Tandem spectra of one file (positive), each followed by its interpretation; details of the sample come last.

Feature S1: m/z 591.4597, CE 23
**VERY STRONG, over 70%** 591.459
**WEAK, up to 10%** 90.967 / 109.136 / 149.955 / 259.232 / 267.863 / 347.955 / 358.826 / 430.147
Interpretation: The ion is C34H64NaO6+. Another ion of the same compound would help confirm this. Eluted at 7.5 min.

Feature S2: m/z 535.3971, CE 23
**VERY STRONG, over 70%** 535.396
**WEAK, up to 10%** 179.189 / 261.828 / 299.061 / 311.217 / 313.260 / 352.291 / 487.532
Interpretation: Best ion formula, uncertain: C30H56NaO6+. Another ion of the same compound would help confirm this. Eluted at 7.5 min.

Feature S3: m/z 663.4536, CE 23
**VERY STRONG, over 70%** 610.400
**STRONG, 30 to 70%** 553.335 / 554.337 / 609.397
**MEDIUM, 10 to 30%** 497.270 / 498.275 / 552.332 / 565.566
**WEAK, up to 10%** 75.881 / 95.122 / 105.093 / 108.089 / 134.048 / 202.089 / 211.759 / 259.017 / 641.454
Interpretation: Best ion formula, uncertain: C42H64O4P+. Another ion of the same compound would help confirm this. Much of the strong signal is not assigned to this ion. Eluted at 7.5 min.

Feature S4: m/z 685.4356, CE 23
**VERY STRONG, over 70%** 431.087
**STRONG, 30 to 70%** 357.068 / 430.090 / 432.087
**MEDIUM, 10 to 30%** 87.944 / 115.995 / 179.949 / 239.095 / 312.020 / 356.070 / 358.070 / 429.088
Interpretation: The ion is C42H63NaO4P+. Another ion of the same compound would help confirm this. Much of the strong signal is not assigned to this ion. Eluted at 7.5 min.

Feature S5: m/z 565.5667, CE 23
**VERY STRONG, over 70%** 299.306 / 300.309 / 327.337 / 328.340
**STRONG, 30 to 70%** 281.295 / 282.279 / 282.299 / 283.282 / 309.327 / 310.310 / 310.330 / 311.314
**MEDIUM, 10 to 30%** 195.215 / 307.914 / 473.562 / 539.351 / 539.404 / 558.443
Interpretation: The ion is C36H73N2O2+. Much of the strong signal is not assigned to this ion. Eluted at 7.5 min.

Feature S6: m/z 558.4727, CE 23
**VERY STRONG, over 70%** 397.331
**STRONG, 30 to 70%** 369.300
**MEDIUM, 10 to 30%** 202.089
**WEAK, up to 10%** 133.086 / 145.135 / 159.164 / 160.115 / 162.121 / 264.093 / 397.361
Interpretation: Best ion formula, uncertain: C32H64NO6+. Eluted at 7.5 min.
Peaks:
- m/z 369.300 C22H41O4+
- m/z 397.331 C24H45O4+

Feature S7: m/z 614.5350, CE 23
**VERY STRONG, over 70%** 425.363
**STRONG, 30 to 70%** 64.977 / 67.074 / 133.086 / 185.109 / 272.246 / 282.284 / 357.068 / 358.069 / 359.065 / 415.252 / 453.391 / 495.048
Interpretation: Ion C36H72NO6+, likely [M+NH4]+ of C36H68O6; structure open. Much of the strong signal is not assigned to this ion. Eluted at 7.5 min.

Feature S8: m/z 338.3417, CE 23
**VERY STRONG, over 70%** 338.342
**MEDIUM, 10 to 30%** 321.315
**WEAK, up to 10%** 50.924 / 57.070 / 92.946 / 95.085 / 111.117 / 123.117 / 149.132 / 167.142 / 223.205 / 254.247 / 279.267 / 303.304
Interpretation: Likely the lipid FA 22:1 amide (C22H43NO, [M+H]+). Eluted at 7.5 min.
Peaks:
- m/z 57.070 C4H9+
- m/z 95.085 C7H11+
- m/z 111.117 C8H15+
- m/z 123.117 C9H15+
- m/z 149.132 C11H17+
- m/z 223.205 C15H27O+
- m/z 254.247 C16H32NO+ (loss of C6H12)
- m/z 279.267 C19H35O+ (loss of C3H9N)
- m/z 303.304 C22H39+ (loss of H2O + NH3)
- m/z 321.315 C22H41O+ (loss of NH3)
- m/z 338.342 C22H44NO+ (precursor)

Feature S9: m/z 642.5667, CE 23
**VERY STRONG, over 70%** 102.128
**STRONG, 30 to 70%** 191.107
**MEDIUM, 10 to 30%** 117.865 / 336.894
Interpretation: The ion is C38H76NO6+. A better scan would help confirm this. Eluted at 7.5 min.
Peaks:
- m/z 191.107 C12H15O2+

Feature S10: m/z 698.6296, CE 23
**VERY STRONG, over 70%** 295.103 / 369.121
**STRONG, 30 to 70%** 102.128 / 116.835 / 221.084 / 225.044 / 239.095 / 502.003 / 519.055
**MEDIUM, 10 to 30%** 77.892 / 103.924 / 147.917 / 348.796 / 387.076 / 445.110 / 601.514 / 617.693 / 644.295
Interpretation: Best ion formula, uncertain: C42H84NO6+. A better scan would help confirm this. The spectrum may be mixed. Eluted at 7.6 min.

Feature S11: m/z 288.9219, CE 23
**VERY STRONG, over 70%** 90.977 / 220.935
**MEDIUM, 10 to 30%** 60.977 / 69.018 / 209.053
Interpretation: Reads as inorganic or metal-containing ion. Eluted at 7.6 min.

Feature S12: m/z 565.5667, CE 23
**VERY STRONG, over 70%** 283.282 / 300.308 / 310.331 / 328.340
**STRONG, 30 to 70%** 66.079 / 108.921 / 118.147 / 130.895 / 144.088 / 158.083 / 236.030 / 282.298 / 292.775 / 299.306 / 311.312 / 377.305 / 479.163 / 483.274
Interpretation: The ion is C36H73N2O2+. A better scan would help confirm this. Much of the strong signal is not assigned to this ion. Eluted at 7.6 min.

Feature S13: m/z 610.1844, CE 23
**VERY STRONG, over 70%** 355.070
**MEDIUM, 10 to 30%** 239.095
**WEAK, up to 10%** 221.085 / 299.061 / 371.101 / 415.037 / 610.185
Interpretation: Reads as siloxane background ion. Eluted at 7.6 min.

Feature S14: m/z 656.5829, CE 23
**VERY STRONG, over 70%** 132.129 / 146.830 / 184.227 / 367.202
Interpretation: Best ion formula, uncertain: C39H78NO6+. A better scan would help confirm this. Much of the strong signal is not assigned to this ion. Eluted at 7.6 min.

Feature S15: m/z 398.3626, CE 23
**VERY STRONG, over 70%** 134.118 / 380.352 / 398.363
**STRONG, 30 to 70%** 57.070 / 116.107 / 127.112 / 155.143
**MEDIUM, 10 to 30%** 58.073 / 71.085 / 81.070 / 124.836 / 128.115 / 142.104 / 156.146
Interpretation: A weak lead: FA 18:1 amide of diisopropanolamine, C24H47NO3, [M+H]+. The spectrum may be mixed. Eluted at 7.6 min.
Peaks:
- m/z 57.070 C4H9+
- m/z 71.085 C5H11+
- m/z 81.070 C6H9+
- m/z 116.107 C6H14NO+
- m/z 127.112 C8H15O+
- m/z 134.118 C6H16NO2+
- m/z 155.143 C10H19O+
- m/z 380.352 C24H46NO2+ (loss of H2O)
- m/z 398.363 C24H48NO3+ (precursor)

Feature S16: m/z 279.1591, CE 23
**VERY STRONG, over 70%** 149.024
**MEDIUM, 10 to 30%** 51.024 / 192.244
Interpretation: Best ion formula, uncertain: C16H23O4+. Class: Benzene and substituted derivatives. Eluted at 7.6 min.
Peaks:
- m/z 149.024 C8H5O3+
Candidates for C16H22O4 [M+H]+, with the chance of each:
- Dibutyl phthalate, CCCCOC(=O)c1ccccc1C(=O)OCCCC 0.26
- Diisobutyl phthalate, CC(C)COC(=O)c1ccccc1C(=O)OCC(C)C 0.05
- Octyl hydrogen phthalate, CCCCCCCCOC(=O)c1ccccc1C(=O)O 0.05
- none of these 0.64

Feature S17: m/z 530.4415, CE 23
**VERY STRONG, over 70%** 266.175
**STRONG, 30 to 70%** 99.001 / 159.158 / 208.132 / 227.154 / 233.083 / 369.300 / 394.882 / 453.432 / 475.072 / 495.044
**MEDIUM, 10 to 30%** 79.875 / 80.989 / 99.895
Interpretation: Best ion formula, uncertain: C30H60NO6+. A better scan would help confirm this. Much of the strong signal is not assigned to this ion. Eluted at 7.6 min.

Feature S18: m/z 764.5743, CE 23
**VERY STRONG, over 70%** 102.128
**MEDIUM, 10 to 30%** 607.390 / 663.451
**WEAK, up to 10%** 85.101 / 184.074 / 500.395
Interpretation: Unassigned. Eluted at 7.6 min.

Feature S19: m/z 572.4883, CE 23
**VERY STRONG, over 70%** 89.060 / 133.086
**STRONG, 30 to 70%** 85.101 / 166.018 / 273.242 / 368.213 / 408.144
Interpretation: Best ion formula, uncertain: C33H66NO6+. Eluted at 7.6 min.
Peaks:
- m/z 85.101 C6H13+
- m/z 273.242 C16H33O3+

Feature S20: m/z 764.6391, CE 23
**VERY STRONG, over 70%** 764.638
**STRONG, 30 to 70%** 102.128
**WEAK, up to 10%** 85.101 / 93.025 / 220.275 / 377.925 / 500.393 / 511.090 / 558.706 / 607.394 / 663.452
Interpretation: Unassigned. The spectrum may be mixed. Eluted at 7.7 min.

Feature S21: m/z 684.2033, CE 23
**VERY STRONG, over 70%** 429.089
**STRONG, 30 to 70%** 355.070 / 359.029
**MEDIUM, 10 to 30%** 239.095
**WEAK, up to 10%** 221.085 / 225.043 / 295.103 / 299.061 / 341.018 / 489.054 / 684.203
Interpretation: Reads as siloxane background ion. Eluted at 7.7 min.

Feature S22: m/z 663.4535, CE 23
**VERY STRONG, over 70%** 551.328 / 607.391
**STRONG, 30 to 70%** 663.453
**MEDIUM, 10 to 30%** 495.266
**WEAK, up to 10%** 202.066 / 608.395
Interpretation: [M+H]+ of C42H63O4P, probably Tris(2,4-di-tert-butylphenyl)phosphate, CC(C)(C)c1ccc(OP(=O)(Oc2ccc(C(C)(C)C)cc2C(C)(C)C)Oc2ccc(C(C)(C)C)cc2C(C)(C)C)c(C(C)(C)C)c1. Class: Organic phosphoric acids and derivatives. Eluted at 7.7 min.
Peaks:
- m/z 495.266 C30H40O4P+
- m/z 551.328 C34H48O4P+
- m/z 607.391 C38H56O4P+ (loss of C4H8)
- m/z 663.453 C42H64O4P+ (precursor)
Candidates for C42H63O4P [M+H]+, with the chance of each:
- Tris(2,4-di-tert-butylphenyl)phosphate, CC(C)(C)c1ccc(OP(=O)(Oc2ccc(C(C)(C)C)cc2C(C)(C)C)Oc2ccc(C(C)(C)C)cc2C(C)(C)C)c(C(C)(C)C)c1 0.78
- none of these 0.22

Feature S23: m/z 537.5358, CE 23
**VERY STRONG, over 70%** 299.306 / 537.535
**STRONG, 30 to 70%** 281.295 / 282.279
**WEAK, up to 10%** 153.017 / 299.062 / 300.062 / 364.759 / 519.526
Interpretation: [M+H]+ of C34H68N2O2; a weak lead is N-[2-(hexadecanoylamino)ethyl]hexadecanamide, CCCCCCCCCCCCCCCC(=O)NCCNC(=O)CCCCCCCCCCCCCCC or something close to it. Eluted at 7.7 min.
Peaks:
- m/z 281.295 C18H37N2+
- m/z 282.279 C18H36NO+
- m/z 299.306 C18H39N2O+
- m/z 537.535 C34H69N2O2+ (precursor)
Candidates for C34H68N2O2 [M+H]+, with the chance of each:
- N-[2-(hexadecanoylamino)ethyl]hexadecanamide, CCCCCCCCCCCCCCCC(=O)NCCNC(=O)CCCCCCCCCCCCCCC 0.41
- 2-hexyl-N-[2-(2-hexyldecanoylamino)ethyl]decanamide, CCCCCCCCC(CCCCCC)C(=O)NCCNC(=O)C(CCCCCC)CCCCCCCC 0.04
- none of these 0.55

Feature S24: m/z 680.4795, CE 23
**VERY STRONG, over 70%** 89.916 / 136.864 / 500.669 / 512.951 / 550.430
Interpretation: Best ion formula, uncertain: C42H67NO4P+. A better scan would help confirm this. Much of the strong signal is not assigned to this ion. Eluted at 7.7 min.

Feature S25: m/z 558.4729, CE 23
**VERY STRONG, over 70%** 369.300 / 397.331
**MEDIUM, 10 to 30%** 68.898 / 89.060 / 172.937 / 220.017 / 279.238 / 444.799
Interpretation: Best ion formula, uncertain: C32H64NO6+. Eluted at 7.7 min.
Peaks:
- m/z 369.300 C22H41O4+
- m/z 397.331 C24H45O4+

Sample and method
Organism or sample type: Homo sapiens
MS platform: Thermo Orbitrap Exploris 240
Material: cultured fibroblast cells
Time: 48 hours post infection
Treatment: HCMV infection (TB40/E-GFP)
Strain: HFF-hTERT fibroblasts
Run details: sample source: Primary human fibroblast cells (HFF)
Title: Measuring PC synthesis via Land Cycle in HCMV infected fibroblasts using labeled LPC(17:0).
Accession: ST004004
